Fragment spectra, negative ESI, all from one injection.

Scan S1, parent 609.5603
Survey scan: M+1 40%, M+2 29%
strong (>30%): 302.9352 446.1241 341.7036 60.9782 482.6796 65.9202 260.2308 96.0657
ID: Likely inorganic or metal-containing ion. Elutes at 20.2 min. CE 30.

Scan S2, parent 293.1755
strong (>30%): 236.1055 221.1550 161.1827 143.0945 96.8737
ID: Tentative composition C17H25O4-. Elutes at 20.2 min. CE 30.
Peaks:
- 221.1550 C14H21O2-
- 236.1055 C13H16O4-•

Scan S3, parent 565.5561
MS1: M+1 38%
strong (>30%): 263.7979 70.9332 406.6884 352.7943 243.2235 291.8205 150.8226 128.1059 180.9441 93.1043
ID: Likely inorganic or metal-containing ion. Elutes at 20.3 min. CE 30.

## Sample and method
Mass spectrometer: Thermo Q Exactive HF-X Orbitrap
Preparation in this study: Cells treated 24 h, MTBE/methanol lipid extraction with SPLASH LIPIDOMIX internal standard; reversed phase C30 LC, Q Exactive HF-X, polarity switching, MS 200-1400 m/z.
Run type: pooled QC
Method: data-dependent MS2, negative mode
Sample metadata: material: Hep3B Cells; chromatography: Reversed phase; Thermo Accucore C30 (150 x 2.1mm,2.6um)
Dataset: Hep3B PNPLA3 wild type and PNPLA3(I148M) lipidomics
